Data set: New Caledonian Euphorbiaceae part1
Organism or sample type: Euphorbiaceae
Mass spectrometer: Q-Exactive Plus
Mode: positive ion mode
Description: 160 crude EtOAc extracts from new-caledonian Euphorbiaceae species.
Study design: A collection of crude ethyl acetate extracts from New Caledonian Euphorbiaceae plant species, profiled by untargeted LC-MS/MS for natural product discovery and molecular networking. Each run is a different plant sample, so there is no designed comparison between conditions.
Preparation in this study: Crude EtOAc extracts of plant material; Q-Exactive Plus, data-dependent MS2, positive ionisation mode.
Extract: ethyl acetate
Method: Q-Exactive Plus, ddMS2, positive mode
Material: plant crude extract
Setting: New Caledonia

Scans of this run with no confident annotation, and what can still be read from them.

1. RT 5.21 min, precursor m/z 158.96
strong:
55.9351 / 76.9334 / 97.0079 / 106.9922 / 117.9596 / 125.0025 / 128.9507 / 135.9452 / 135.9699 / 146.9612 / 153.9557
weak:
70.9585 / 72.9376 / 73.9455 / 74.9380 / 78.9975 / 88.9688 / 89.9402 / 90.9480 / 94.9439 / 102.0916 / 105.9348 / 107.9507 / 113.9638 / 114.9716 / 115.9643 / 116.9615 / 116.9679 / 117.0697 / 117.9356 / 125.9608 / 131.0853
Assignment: Likely calcium adduct ion: CaC4H2NO2Na+. Estimated probability 0.69.

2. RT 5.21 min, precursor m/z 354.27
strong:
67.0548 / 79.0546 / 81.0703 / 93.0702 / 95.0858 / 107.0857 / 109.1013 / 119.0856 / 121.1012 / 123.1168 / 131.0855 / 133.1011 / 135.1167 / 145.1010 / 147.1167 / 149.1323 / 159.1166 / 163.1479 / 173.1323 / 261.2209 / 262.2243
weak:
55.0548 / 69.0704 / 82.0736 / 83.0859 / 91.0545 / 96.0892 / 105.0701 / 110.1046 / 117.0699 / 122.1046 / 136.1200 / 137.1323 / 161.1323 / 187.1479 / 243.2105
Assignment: Small ions: 149.1323 C11H17+, 137.1323 C10H17+, 131.0855 C10H11+, 119.0856 C9H11+, 117.0699 C9H9+, 109.1013 C8H13+, 107.0857 C8H11+, 105.0701 C8H9+, 95.0858 C7H11+, 93.0702 C7H9+, 91.0545 C7H7+, 83.0859 C6H11+, 81.0703 C6H9+, 79.0546 C6H7+, 69.0704 C5H9+, 67.0548 C5H7+, 55.0548 C4H7+.

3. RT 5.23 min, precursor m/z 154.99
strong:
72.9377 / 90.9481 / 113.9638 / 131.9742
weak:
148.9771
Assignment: Likely inorganic or metal-containing ion. Estimated probability 0.80.

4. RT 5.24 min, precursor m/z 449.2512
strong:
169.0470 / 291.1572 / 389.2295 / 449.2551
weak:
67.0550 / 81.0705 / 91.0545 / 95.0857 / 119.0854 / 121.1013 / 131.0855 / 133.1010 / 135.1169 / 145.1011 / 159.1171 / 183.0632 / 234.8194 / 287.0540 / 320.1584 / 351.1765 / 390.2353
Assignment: Small ions: 159.1171 C12H15+, 131.0855 C10H11+, 119.0854 C9H11+, 95.0857 C7H11+, 91.0545 C7H7+, 81.0705 C6H9+.

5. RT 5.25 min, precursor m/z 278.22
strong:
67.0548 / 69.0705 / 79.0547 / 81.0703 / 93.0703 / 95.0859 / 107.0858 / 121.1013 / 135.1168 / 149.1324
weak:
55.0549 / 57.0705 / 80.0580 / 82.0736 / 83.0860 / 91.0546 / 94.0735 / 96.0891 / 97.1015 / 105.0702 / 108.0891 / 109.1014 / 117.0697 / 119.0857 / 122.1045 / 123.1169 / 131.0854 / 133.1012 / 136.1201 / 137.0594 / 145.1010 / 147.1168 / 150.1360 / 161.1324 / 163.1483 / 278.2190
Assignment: Ion formula probably C18H29O2+. What was isolated is the M+1 isotope of that ion. Estimated probability 0.79.

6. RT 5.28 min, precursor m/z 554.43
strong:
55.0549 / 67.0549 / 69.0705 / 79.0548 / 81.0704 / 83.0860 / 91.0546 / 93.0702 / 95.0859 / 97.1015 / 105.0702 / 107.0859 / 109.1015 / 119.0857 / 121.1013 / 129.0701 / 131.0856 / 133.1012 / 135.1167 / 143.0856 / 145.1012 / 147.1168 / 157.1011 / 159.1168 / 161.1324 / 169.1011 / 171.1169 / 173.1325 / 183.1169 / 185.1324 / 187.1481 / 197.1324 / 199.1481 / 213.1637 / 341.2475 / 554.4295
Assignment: Small ions: 173.1325 C13H17+, 171.1169 C13H15+, 169.1011 C13H13+, 161.1324 C12H17+, 159.1168 C12H15+, 157.1011 C12H13+, 143.0856 C11H11+, 131.0856 C10H11+, 129.0701 C10H9+, 119.0857 C9H11+, 109.1015 C8H13+, 107.0859 C8H11+, 105.0702 C8H9+, 97.1015 C7H13+, 95.0859 C7H11+, 93.0702 C7H9+, 91.0546 C7H7+, 83.0860 C6H11+, 81.0704 C6H9+, 79.0548 C6H7+, 69.0705 C5H9+, 67.0549 C5H7+, 55.0549 C4H7+. Often a marker: 91.0546 (benzyl or tropylium); isomers are possible.

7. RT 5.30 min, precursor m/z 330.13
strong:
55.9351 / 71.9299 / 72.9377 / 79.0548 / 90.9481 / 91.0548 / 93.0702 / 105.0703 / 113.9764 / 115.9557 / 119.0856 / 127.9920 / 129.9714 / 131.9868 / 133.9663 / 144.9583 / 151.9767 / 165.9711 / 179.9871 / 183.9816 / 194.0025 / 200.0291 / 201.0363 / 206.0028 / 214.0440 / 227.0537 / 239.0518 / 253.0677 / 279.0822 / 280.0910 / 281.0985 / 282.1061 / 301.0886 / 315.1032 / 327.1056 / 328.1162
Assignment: Likely iron adduct ion: FeC13H28N3OS+. Estimated probability 0.79.

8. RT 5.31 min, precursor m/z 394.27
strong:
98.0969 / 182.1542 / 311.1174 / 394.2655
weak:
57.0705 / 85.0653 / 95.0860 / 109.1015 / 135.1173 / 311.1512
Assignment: Small ions: 98.0969 C6H12N+, 95.0860 C7H11+.

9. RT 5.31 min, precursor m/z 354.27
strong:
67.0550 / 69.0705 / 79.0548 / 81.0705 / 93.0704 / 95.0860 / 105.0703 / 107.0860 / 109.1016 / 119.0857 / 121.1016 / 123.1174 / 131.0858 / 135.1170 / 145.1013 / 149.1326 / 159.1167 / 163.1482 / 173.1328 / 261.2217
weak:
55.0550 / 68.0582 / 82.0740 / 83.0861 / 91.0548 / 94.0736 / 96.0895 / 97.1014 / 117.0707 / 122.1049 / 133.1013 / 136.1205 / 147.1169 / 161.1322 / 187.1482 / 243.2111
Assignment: Small ions: 149.1326 C11H17+, 131.0858 C10H11+, 119.0857 C9H11+, 117.0707 C9H9+, 109.1016 C8H13+, 107.0860 C8H11+, 105.0703 C8H9+, 97.1014 C7H13+, 95.0860 C7H11+, 93.0704 C7H9+, 91.0548 C7H7+, 83.0861 C6H11+, 81.0705 C6H9+, 79.0548 C6H7+, 69.0705 C5H9+, 67.0550 C5H7+.

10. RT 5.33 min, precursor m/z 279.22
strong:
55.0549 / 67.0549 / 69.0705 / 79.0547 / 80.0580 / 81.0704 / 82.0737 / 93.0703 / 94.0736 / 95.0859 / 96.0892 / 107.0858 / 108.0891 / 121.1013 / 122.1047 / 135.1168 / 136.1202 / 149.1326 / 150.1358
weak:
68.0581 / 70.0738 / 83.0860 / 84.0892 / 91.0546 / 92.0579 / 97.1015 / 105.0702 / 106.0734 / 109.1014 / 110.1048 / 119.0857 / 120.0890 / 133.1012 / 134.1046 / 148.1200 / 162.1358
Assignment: Small ions: 79.0547 C6H7+, 69.0705 C5H9+, 67.0549 C5H7+, 55.0549 C4H7+.

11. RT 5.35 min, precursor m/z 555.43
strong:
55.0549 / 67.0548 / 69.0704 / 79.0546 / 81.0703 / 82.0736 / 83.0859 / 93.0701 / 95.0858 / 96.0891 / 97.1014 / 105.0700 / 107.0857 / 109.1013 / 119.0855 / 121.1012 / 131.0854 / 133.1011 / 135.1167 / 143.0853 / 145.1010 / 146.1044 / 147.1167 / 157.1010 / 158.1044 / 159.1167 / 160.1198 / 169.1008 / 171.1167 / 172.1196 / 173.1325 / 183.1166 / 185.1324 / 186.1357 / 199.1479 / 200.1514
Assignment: Small ions: 173.1325 C13H17+, 172.1196 C6H14N5O+, 171.1167 C13H15+, 169.1008 C13H13+, 159.1167 C12H15+, 157.1010 C12H13+, 143.0853 C11H11+, 131.0854 C10H11+, 119.0855 C9H11+, 109.1013 C8H13+, 107.0857 C8H11+, 105.0700 C8H9+, 97.1014 C7H13+, 95.0858 C7H11+, 93.0701 C7H9+, 83.0859 C6H11+, 81.0703 C6H9+, 79.0546 C6H7+, 69.0704 C5H9+, 67.0548 C5H7+, 55.0549 C4H7+.

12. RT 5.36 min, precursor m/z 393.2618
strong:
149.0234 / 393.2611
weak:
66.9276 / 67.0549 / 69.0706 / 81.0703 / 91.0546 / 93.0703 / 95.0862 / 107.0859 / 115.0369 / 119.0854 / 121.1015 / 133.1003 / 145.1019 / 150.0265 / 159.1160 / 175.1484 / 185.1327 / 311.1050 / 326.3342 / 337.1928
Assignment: Small ions: 119.0854 C9H11+, 107.0859 C8H11+, 95.0862 C7H11+, 93.0703 C7H9+, 91.0546 C7H7+, 81.0703 C6H9+, 67.0549 C5H7+.

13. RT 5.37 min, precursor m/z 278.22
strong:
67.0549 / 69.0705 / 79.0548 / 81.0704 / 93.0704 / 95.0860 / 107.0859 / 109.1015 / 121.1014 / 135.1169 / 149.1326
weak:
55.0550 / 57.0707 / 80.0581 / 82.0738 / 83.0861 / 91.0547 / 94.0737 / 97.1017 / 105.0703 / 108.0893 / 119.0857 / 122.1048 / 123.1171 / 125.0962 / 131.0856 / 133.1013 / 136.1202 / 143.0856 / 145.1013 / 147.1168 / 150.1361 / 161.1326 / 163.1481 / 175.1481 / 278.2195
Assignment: Ion formula probably C18H29O2+. Likely class: Fatty Acyls. What was isolated is the M+1 isotope of that ion. Estimated probability 0.89.

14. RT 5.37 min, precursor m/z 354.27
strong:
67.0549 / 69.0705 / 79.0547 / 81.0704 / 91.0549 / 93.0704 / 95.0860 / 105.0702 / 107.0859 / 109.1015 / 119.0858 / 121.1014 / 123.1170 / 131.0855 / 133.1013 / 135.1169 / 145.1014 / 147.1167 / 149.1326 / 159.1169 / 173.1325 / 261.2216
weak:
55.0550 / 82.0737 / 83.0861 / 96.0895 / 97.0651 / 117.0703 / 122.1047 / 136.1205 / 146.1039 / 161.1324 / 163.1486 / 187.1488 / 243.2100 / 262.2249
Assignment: Small ions: 149.1326 C11H17+, 131.0855 C10H11+, 119.0858 C9H11+, 117.0703 C9H9+, 109.1015 C8H13+, 107.0859 C8H11+, 105.0702 C8H9+, 97.0651 C6H9O+, 95.0860 C7H11+, 93.0704 C7H9+, 91.0549 C7H7+, 83.0861 C6H11+, 81.0704 C6H9+, 79.0547 C6H7+, 69.0705 C5H9+, 67.0549 C5H7+. Often a marker: 91.0549 (benzyl or tropylium); isomers are possible.

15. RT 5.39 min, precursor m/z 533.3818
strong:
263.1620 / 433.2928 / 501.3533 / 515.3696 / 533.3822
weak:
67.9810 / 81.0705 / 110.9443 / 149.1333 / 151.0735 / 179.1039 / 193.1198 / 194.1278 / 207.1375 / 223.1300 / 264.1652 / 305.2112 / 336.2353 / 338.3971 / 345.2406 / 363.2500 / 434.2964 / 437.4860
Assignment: No confident match or formula.

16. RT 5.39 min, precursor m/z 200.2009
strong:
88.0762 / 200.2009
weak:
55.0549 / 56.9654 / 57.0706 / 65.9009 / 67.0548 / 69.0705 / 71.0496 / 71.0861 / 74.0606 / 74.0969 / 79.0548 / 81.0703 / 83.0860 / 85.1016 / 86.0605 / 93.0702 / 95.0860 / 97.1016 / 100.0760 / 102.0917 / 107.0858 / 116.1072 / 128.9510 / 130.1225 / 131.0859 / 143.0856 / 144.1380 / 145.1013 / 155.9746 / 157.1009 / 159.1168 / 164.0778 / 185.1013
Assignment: Small ions: 130.1225 C7H16NO+, 116.1072 C6H14NO+, 102.0917 C5H12NO+, 100.0760 C5H10NO+, 97.1016 C7H13+, 88.0762 C4H10NO+, 83.0860 C6H11+, 74.0606 C3H8NO+, 71.0861 C5H11+, 69.0705 C5H9+, 57.0706 C4H9+, 55.0549 C4H7+.
